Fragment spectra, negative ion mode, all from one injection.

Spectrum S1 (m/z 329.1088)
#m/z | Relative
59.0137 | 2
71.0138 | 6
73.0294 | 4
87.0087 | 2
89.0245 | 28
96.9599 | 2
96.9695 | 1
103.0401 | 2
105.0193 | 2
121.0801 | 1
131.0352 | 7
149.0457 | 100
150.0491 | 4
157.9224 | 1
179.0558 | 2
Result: Neutral losses: C6H12O6 to 149.0457. Low-mass fragments fit 149.0457 C5H9O5-, 131.0352 C5H7O4-, 89.0245 C3H5O3-, 71.0138 C3H3O2-. Commonly read as 89.0245 (lactate), though other structures fit. CE 27.5.

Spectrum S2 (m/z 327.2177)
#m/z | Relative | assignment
57.0345 | 1 | 
58.0059 | 2 | 
59.0138 | 5 | C2H3O2-
61.9884 | 1 | 
69.0345 | 1 | 
71.0139 | 1 | 
85.0296 | 2 | C4H5O2-
96.9602 | 2 | 
97.0660 | 2 | C6H9O-
111.0816 | 6 | C7H11O-
127.0767 | 1 | 
129.0923 | 1 | 
137.0971 | 3 | C9H13O-
169.1235 | 4 | C10H17O2-
171.1028 | 10 | C9H15O3-
181.1232 | 2 | C11H17O2-
183.1392 | 1 | 
185.1187 | 1 | 
197.1184 | 36 | C11H17O3-
198.1225 | 2 | 
199.1338 | 7 | C11H19O3-
201.1130 | 2 | C10H17O4-
211.1342 | 6 | C12H19O3-
229.1440 | 2 | C12H21O4- (C6H10O lost)
239.1654 | 6 | C14H23O3- (C4H8O2 lost)
291.1986 | 3 | 
309.2083 | 4 | C18H29O4- (H2O lost)
327.2177 | 100 | precursor
Result: Likely formula C18H32O5 ([M-H]-, ion C18H31O5-). (p = 0.97). CE 27.5.

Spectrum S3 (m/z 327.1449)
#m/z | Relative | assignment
57.0345 | 4 | 
59.0138 | 100 | C2H3O2-
71.0139 | 3 | 
73.0117 | 4 | 
83.0499 | 2 | 
85.0297 | 2 | 
96.9602 | 7 | 
97.0661 | 3 | 
139.1130 | 4 | C9H15O-
163.1127 | 4 | 
167.1444 | 2 | 
179.1435 | 2 | 
195.1389 | 13 | C12H19O2-
197.1547 | 95 | C12H21O2-
198.1582 | 7 | 
202.9081 | 2 | 
211.1710 | 4 | 
223.1337 | 9 | C13H19O3-
239.1649 | 22 | C14H23O3- (C2O4 lost)
240.1682 | 3 | 
241.1444 | 58 | C13H21O4- (C3H2O3 lost)
242.1485 | 4 | 
271.7361 | 2 | 
283.1547 | 14 | C15H23O5- (CO2 lost)
300.1503 | 2 | 
327.1479 | 4 | precursor
Result: Likely formula C16H24O7 ([M-H]-, ion C16H23O7-). (p = 0.85). CE 27.5.

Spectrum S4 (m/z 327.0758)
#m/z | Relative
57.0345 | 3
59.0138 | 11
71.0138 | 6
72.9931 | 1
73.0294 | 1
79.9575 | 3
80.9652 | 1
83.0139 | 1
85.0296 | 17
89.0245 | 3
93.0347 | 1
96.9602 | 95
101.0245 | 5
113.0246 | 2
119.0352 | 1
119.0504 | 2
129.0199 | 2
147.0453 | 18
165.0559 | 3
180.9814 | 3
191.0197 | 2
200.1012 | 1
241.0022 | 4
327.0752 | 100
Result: Low-mass fragments fit 85.0296 C4H5O2-, 71.0138 C3H3O2-, 59.0138 C2H3O2-. Tentative formulas, best first: C11H19O9S- (100% of fragment height); C12H15N4O5S- (89% of fragment height). CE 27.5.

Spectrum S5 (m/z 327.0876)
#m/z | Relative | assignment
59.0138 | 8 | C2H3O2-
71.0138 | 3 | C3H3O2-
85.0296 | 4 | C4H5O2-
93.0347 | 29 | C6H5O-
96.9602 | 9 | 
96.9931 | 6 | C4HO3-
109.0296 | 2 | C6H5O2-
117.0348 | 2 | C8H5O-
119.0504 | 24 | C8H7O-
119.0868 | 3 | 
123.0453 | 3 | C7H7O2-
130.0425 | 2 | 
131.0504 | 7 | C9H7O-
133.0299 | 5 | C8H5O2-
143.0506 | 20 | C10H7O-
145.0298 | 3 | C9H5O2-
163.0403 | 12 | C9H7O3-
163.0768 | 2 | C10H11O2-
171.0452 | 2 | C11H7O2-
211.0767 | 8 | C14H11O2-
223.0757 | 2 | 
235.0762 | 4 | C16H11O2- (C2H4O4 lost)
237.0921 | 8 | C16H13O2- (C2H2O4 lost)
239.1657 | 3 | 
265.0869 | 24 | C17H13O3- (CH2O3 lost)
283.0977 | 3 | C17H15O4- (CO2 lost)
309.0761 | 6 | C18H13O5- (H2O lost)
327.0873 | 100 | precursor
Result: Tentatively 2,4-bis(4-hydroxyphenyl)cyclobutane-1,3-dicarboxylic acid, O=C(O)C1C(c2ccc(O)cc2)C(C(=O)O)C1c1ccc(O)cc1 or a related isomer (C18H16O6, [M-H]-). (p = 0.52). CE 27.5.
Structure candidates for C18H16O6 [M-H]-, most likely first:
- 2,4-bis(4-hydroxyphenyl)cyclobutane-1,3-dicarboxylic acid, O=C(O)C1C(c2ccc(O)cc2)C(C(=O)O)C1c1ccc(O)cc1: 0.38
- O=C(O)C1C(C(=O)O)C(c2ccc(O)cc2)C1c1ccc(O)cc1: 0.10
- 2,4-bis(2-hydroxyphenyl)cyclobutane-1,3-dicarboxylic acid, O=C(O)C1C(c2ccccc2O)C(C(=O)O)C1c1ccccc1O: 0.03
- other: 0.49

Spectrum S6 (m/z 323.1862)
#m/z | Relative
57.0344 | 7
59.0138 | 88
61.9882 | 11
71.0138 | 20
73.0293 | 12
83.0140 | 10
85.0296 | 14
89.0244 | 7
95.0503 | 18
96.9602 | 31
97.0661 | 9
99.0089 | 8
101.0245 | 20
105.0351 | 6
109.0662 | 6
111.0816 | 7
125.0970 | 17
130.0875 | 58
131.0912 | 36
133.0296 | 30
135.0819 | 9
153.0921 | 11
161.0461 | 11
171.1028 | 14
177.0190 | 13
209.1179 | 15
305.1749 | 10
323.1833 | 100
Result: Low-mass fragments fit 171.1028 C9H15O3-, 161.0461 C6H9O5-, 135.0819 C9H11O-, 130.0875 C6H12NO2-, 125.0970 C8H13O-, 111.0816 C7H11O-, 109.0662 C7H9O-, 101.0245 C4H5O3-, 99.0089 C4H3O3-, 97.0661 C6H9O-, 95.0503 C6H7O-, 89.0244 C3H5O3-, 85.0296 C4H5O2-, 83.0140 C4H3O2-, 73.0293 C3H5O2-, 71.0138 C3H3O2-, 59.0138 C2H3O2-, 57.0344 C3H5O-. CE 27.5.

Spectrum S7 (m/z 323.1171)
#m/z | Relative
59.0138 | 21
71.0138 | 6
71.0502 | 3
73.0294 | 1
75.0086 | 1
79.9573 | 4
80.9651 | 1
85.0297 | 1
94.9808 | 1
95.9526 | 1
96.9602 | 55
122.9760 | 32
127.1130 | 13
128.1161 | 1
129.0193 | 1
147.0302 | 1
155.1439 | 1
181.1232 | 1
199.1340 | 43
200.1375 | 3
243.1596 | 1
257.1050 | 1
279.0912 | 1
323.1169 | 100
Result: Tentative formulas, best first: C13H23O7S- (92% of fragment height). Under C13H23O7S-: peaks explained: 199.1340 C11H19O3-, 127.1130 C8H15O-, 122.9760 C2H3O4S-, 96.9602 HO4S-, 71.0502 C4H7O-, 71.0138 C3H3O2-, 59.0138 C2H3O2-. CE 27.5.

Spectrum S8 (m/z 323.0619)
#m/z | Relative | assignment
59.0138 | 24 | C2H3O2-
61.0102 | 3 | 
68.9982 | 3 | 
71.0138 | 18 | C3H3O2-
73.0296 | 13 | C3H5O2-
85.0295 | 12 | C4H5O2-
87.0088 | 5 | C3H3O3-
89.0245 | 35 | C3H5O3-
96.9602 | 4 | 
96.9932 | 5 | C4HO3-
99.0089 | 8 | C4H3O3-
101.0244 | 8 | C4H5O3-
113.0249 | 5 | C5H5O3-
117.0196 | 21 | C4H5O4-
119.0349 | 4 | C4H7O4-
128.0720 | 19 | 
129.0756 | 13 | 
131.0351 | 7 | C5H7O4-
144.0669 | 9 | 
149.0457 | 100 | C5H9O5-
150.0491 | 3 | 
157.0317 | 6 | 
175.0413 | 7 | 
178.0507 | 3 | 
179.0561 | 3 | 
191.0371 | 4 | 
263.0570 | 3 | 
264.0512 | 3 | 
Result: Best ion formula, uncertain: C11H15O11-. (p = 0.81). CE 27.5.

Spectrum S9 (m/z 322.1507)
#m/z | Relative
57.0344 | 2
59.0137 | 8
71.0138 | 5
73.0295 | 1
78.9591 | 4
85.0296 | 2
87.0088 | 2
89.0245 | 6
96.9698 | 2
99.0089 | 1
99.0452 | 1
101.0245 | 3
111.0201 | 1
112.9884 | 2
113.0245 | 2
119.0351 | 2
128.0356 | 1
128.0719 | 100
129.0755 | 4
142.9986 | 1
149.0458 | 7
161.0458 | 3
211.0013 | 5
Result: Tentative formulas, best first: C13H24NO8- (82% of fragment height). Under C13H24NO8-: main product ions: 149.0458 C5H9O5-, 128.0719 C6H10NO2-, 89.0245 C3H5O3-, 71.0138 C3H3O2-, 59.0137 C2H3O2-. CE 27.5.

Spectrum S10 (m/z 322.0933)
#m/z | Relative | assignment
59.0137 | 2 | 
74.0248 | 2 | 
85.0296 | 2 | 
89.0397 | 3 | 
96.9602 | 3 | 
116.0356 | 2 | 
117.0347 | 10 | C8H5O-
129.0196 | 2 | 
134.0376 | 100 | C8H6O2-•
135.0408 | 5 | 
145.0296 | 1 | 
146.0461 | 8 | C5H8NO4-
149.0609 | 6 | C9H9O2-
177.0406 | 1 | 
193.0507 | 88 | C10H9O4-
194.0540 | 5 | 
Result: Likely formula C15H17NO7 ([M-H]-, ion C15H16NO7-). (p = 0.86). CE 27.5.

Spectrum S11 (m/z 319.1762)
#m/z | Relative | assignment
59.0138 | 2 | 
72.9931 | 100 | C2HO3-
73.9966 | 1 | 
75.0089 | 2 | 
87.0089 | 1 | 
105.0195 | 44 | C3H5O4-
106.0226 | 1 | 
161.0094 | 11 | C5H5O6-
235.1459 | 1 | 
319.1770 | 5 | precursor
Result: Likely formula C15H28O7 ([M-H]-, ion C15H27O7-). (p = 0.89). CE 27.5.

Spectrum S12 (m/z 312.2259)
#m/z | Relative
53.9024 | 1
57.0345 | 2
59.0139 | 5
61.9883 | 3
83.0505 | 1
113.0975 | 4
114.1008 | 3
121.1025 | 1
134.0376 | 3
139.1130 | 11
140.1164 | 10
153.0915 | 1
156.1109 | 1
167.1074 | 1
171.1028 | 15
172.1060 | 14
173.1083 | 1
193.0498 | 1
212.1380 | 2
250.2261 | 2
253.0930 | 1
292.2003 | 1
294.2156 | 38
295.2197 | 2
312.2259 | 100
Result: Neutral losses: H2O to 294.2156. Low-mass fragments fit 113.0975 C7H13O-, 59.0139 C2H3O2-. CE 27.5.

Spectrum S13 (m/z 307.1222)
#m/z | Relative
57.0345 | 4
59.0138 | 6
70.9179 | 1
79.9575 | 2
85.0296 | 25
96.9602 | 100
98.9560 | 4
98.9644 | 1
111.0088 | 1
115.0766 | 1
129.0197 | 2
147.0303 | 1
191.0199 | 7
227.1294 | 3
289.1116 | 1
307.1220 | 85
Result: Tentative formulas, best first: C13H23O6S- (81% of fragment height). If right, neutral C13H24O6S, [M-H]-. Under C13H23O6S-: main product ions: 96.9602 HO4S-, 85.0296 C4H5O2-, 59.0138 C2H3O2-, 57.0345 C3H5O-. CE 27.5.

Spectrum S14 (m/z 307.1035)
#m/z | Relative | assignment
55.0187 | 2 | 
57.0345 | 9 | C3H5O-
59.0138 | 16 | C2H3O2-
71.0139 | 2 | 
75.0088 | 1 | 
79.9575 | 2 | 
83.0138 | 2 | 
84.0217 | 1 | 
85.0296 | 69 | C4H5O2-
86.0331 | 1 | 
96.9602 | 100 | 
101.0242 | 1 | 
111.0088 | 2 | 
115.0767 | 4 | 
129.0197 | 6 | C5H5O4-
145.0296 | 2 | 
147.0303 | 7 | C5H7O5-
191.0199 | 20 | C6H7O7-
227.1288 | 8 | 
Result: Best ion formula, uncertain: C12H19O9-. (p = 0.66). CE 27.5.

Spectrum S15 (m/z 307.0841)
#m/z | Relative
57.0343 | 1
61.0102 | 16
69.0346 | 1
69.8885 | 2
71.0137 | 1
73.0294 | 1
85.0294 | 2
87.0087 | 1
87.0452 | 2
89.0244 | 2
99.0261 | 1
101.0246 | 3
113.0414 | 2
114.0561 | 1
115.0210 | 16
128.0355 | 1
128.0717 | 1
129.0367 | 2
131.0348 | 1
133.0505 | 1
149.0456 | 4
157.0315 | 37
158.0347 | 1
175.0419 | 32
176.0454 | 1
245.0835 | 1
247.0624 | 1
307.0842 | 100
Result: Neutral losses: C5H8O4 to 175.0419. Low-mass fragments fit 149.0456 C5H9O5-, 101.0246 C4H5O3-, 89.0244 C3H5O3-. CE 27.5.

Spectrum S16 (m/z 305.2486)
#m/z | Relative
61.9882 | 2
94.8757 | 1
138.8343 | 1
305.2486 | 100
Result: Best ion formula, uncertain: C20H33O2-. CE 27.5.

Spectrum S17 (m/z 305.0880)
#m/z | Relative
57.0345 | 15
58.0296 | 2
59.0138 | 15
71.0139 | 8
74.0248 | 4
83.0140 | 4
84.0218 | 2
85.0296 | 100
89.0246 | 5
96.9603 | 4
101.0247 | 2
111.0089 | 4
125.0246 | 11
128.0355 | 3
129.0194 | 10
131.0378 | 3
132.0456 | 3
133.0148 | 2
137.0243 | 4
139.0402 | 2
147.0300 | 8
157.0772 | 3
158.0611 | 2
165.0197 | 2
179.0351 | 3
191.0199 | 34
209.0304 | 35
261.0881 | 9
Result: Neutral losses: C6H12O6 to 125.0246. Tentative formulas, best first: C12H17O9- (78% of fragment height). If right, neutral C12H18O9, [M-H]-. Under C12H17O9-: main product ions: 209.0304 C6H9O8-, 191.0199 C6H7O7-, 147.0300 C5H7O5-, 137.0243 C7H5O3-, 129.0194 C5H5O4-, 125.0246 C6H5O3-, 111.0089 C5H3O3-, 89.0246 C3H5O3-, 85.0296 C4H5O2-, 71.0139 C3H3O2-, 59.0138 C2H3O2-, 57.0345 C3H5O-. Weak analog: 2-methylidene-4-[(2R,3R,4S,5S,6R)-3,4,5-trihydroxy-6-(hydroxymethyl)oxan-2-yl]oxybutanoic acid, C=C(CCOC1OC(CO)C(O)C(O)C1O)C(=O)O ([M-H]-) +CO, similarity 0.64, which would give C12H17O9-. CE 27.5.

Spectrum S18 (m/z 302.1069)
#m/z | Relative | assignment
59.0139 | 5 | C2H3O2-
67.0553 | 2 | 
69.0344 | 2 | 
96.0458 | 7 | C5H6NO-
96.9601 | 5 | HO4S-
101.0432 | 4 | C5H9S-
110.0611 | 2 | 
111.0454 | 15 | C6H7O2-
116.0506 | 2 | 
120.0127 | 100 | C3H6NO2S-
122.0612 | 3 | 
124.0770 | 15 | C7H10NO-
136.0770 | 12 | C8H10NO-
137.0967 | 2 | 
140.0717 | 2 | 
144.0456 | 2 | 
162.0560 | 3 | 
163.0634 | 1 | 
171.0849 | 3 | 
181.0870 | 10 | C10H13O3-
194.1187 | 6 | C11H16NO2-
206.1185 | 4 | C12H16NO2- (CH4O3S lost)
215.0746 | 23 | C10H15O3S- (C3H5NO2 lost)
224.1293 | 9 | C12H18NO3- (CH2O2S lost)
258.1165 | 4 | 
273.1240 | 1 | 
285.1252 | 6 | 
302.1071 | 11 | precursor
Result: Likely formula C13H21NO5S ([M-H]-, ion C13H20NO5S-). (p = 0.80). CE 27.5.

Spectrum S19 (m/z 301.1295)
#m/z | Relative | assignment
57.0343 | 1 | 
59.0138 | 46 | C2H3O2-
69.0344 | 1 | 
71.0136 | 2 | 
79.9572 | 1 | 
85.0295 | 1 | 
87.0088 | 23 | C3H3O3-
93.0343 | 1 | 
96.9602 | 5 | 
99.0452 | 1 | 
107.0140 | 2 | 
109.0293 | 1 | 
121.0294 | 2 | 
124.0533 | 5 | 
151.0037 | 4 | 
151.1131 | 9 | C10H15O-
178.9986 | 1 | 
179.1079 | 12 | C11H15O2-
197.1184 | 100 | C11H17O3-
198.1218 | 6 | 
236.0805 | 2 | 
241.1082 | 16 | C12H17O5- (C2H4O2 lost)
256.0339 | 2 | 
257.0458 | 1 | 
259.1188 | 2 | 
267.0701 | 2 | 
272.0285 | 3 | 
301.1297 | 20 | precursor
Result: Best ion formula, uncertain: C14H21O7-. (p = 0.57). CE 27.5.

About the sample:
Species named by the depositors: Pithecellobium dulce
Acquired on: Q Exactive
Project: Reference metabolome of Pithecellobium dulce, several tissues, redundant spectra removed
